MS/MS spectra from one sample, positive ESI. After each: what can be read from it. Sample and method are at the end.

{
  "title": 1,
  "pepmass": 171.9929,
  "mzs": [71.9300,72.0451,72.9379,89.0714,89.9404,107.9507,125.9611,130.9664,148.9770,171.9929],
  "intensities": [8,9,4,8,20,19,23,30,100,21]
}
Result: Reads as inorganic or metal-containing ion. (p = 0.80). tR 9.7 min.

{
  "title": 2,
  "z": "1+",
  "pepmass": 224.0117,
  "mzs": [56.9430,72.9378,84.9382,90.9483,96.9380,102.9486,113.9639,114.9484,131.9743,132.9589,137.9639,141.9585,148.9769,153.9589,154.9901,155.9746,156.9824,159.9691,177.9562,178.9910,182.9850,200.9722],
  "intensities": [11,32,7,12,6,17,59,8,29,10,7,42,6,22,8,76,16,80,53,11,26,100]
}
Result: Reads as inorganic or metal-containing ion. (p = 0.80). tR 9.4 min.

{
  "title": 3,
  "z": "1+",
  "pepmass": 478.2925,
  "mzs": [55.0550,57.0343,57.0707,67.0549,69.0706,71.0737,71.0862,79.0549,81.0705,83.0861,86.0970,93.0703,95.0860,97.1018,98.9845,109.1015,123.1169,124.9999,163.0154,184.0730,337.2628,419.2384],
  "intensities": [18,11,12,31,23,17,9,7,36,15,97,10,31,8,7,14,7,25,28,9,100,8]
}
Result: Tentatively the lipid LPE 18:2 (C23H44NO7P, [M+H]+). (p = 0.57). tR 9.9 min.
Peak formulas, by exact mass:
  337.2628: C20H35NO3+•
  184.0730: C5H15NO4P+
  163.0154: C5H8O4P+
  124.9999: C2H6O4P+
  123.1169: C9H15+
  109.1015: C8H13+
  98.9845: H4O4P+
  97.1018: C7H13+
  95.0860: C7H11+
  93.0703: C7H9+
  86.0970: C5H12N+
  83.0861: C6H11+
  81.0705: C6H9+
  79.0549: C6H7+
  71.0862: C5H11+
  69.0706: C5H9+
  67.0549: C5H7+
  57.0707: C4H9+
  57.0343: C3H5O+
  55.0550: C4H7+

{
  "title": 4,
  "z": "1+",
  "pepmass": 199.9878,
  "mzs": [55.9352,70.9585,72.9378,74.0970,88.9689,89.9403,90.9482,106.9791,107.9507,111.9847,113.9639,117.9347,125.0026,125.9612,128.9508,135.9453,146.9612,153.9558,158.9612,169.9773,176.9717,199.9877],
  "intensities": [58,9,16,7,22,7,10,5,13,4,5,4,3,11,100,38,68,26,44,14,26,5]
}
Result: Reads as inorganic or metal-containing ion. (p = 0.80). tR 9.8 min.

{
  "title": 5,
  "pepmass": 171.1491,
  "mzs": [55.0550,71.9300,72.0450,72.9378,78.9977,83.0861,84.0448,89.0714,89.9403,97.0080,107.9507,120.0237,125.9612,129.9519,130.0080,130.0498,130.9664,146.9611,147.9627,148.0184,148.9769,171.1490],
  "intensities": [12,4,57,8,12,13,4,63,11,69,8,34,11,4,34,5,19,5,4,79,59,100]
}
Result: Tentative composition C9H19N2O+. May be an in-source fragment. Some main peaks are unassigned, so the spectrum may be mixed. tR 9.6 min.

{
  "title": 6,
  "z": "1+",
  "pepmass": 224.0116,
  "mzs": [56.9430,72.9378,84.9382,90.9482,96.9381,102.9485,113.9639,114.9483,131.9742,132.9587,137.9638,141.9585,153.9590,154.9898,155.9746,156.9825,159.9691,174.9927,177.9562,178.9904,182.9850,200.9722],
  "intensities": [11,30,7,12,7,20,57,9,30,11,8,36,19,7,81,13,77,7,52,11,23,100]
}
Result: Reads as inorganic or metal-containing ion. (p = 0.80). tR 9.9 min.

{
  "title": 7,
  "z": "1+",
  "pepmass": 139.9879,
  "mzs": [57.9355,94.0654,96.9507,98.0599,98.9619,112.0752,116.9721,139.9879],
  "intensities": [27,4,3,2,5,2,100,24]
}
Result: Reads as inorganic or metal-containing ion. (p = 0.80). tR 9.3 min.

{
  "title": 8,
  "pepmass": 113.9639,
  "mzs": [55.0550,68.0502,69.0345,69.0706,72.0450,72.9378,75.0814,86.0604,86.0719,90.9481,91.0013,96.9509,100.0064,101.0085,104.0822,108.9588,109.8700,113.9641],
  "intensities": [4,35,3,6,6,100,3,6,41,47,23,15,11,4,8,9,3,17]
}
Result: Reads as iron adduct ion (FeC2H4NO+). (p = 0.97). tR 9.7 min.

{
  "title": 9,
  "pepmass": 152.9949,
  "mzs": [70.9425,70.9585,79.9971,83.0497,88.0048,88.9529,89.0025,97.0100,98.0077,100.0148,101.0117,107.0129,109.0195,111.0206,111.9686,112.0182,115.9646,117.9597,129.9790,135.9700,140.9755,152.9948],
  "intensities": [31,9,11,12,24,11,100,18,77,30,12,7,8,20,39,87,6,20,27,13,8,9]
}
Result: Precursor loses NH3 to 135.9700. Formula: undetermined. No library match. tR 9.6 min.

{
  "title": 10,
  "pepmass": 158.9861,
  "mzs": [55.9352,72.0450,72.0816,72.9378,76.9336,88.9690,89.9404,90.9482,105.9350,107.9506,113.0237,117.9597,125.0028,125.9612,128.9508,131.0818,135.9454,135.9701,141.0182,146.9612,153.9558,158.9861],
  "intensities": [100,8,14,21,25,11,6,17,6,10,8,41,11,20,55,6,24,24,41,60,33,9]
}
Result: Reads as inorganic or metal-containing ion. (p = 0.80). tR 9.8 min.

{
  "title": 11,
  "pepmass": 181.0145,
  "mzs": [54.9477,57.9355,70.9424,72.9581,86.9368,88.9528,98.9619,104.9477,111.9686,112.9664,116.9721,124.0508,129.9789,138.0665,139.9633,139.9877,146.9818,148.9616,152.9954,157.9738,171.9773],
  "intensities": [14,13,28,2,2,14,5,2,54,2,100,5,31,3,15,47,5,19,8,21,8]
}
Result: Reads as inorganic or metal-containing ion. (p = 0.80). tR 9.8 min.

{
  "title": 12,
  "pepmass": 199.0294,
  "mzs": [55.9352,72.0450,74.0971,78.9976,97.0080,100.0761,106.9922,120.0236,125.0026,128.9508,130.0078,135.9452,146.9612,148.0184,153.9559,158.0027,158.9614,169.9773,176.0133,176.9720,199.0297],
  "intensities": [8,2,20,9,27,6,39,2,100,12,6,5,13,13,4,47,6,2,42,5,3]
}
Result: Formula: undetermined. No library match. tR 9.3 min.

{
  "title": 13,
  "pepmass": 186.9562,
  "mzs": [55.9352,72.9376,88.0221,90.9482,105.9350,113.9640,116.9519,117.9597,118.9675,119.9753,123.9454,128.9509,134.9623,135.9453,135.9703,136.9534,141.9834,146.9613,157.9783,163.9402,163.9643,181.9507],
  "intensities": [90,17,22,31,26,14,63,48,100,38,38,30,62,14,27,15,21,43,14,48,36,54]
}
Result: Reads as inorganic or metal-containing ion. (p = 0.80). tR 9.8 min.

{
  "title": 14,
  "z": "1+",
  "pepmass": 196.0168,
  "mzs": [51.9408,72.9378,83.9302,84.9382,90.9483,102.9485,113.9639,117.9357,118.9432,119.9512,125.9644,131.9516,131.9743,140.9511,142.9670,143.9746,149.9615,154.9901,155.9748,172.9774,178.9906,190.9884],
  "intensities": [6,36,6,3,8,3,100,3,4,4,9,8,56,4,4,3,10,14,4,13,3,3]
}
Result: Reads as inorganic or metal-containing ion. (p = 0.80). tR 9.4 min.

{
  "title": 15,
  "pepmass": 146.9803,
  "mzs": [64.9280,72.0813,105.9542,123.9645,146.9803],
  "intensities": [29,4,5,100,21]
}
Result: Reads as magnesium adduct ion (MgC2H4N2O2Cl+). (p = 0.69). tR 9.4 min.

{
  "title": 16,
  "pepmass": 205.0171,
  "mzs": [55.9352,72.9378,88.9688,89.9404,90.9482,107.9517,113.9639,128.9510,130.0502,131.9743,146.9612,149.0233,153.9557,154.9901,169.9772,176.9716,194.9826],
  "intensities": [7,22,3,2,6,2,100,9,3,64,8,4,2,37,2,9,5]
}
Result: Reads as inorganic or metal-containing ion. (p = 0.80). tR 9.4 min.

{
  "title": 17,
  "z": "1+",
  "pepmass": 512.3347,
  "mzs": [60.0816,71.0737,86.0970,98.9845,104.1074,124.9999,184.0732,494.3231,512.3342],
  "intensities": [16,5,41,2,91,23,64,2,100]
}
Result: Tentatively the lipid LPC 16:0;O (C24H50NO8P, [M+H]+). (p = 0.98). tR 9.4 min.
Peak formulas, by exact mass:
  512.3342: C24H51NO8P+ (precursor)
  184.0732: C5H15NO4P+
  124.9999: C2H6O4P+
  104.1074: C5H14NO+
  86.0970: C5H12N+
  60.0816: C3H10N+

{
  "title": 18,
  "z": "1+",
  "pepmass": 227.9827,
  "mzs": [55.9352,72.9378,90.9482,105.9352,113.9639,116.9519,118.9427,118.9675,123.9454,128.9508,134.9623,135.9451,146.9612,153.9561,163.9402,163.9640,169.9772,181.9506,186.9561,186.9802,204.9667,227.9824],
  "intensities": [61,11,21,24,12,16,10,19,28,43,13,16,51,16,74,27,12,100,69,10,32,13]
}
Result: Reads as inorganic or metal-containing ion. (p = 0.80). tR 9.9 min.

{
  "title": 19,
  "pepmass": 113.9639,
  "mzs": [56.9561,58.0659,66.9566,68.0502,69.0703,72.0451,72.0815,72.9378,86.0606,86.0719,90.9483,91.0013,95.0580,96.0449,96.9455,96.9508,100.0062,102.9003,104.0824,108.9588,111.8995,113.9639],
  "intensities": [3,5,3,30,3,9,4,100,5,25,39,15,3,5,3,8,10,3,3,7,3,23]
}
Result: Reads as iron adduct ion (FeC2H4NO+). (p = 0.97). tR 9.3 min.

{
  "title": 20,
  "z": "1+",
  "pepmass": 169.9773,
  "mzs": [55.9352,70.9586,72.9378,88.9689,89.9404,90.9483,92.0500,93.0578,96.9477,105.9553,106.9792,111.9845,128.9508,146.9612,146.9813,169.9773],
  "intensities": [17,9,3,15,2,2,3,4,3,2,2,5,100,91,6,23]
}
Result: Reads as inorganic or metal-containing ion. (p = 0.80). tR 9.8 min.

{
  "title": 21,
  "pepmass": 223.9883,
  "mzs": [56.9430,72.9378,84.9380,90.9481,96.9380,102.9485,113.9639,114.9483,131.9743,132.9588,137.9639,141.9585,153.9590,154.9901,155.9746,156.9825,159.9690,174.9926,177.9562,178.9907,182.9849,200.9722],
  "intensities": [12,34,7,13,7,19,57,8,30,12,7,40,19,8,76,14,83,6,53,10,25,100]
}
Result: Reads as inorganic or metal-containing ion. (p = 0.80). tR 9.3 min.

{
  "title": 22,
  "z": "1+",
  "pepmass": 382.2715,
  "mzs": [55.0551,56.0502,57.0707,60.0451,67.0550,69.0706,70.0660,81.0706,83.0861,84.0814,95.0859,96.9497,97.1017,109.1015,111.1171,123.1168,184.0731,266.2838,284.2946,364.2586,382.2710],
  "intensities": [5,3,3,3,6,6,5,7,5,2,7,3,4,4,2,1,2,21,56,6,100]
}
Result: Ion formula C18H41NO5P+; adduct and structure open. tR 9.5 min.

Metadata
Organism: Homo sapiens
Study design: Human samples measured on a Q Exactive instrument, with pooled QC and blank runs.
Run details: method: Q Exactive
Data set: data grenoble-08-06-2020-blabla
MassIVE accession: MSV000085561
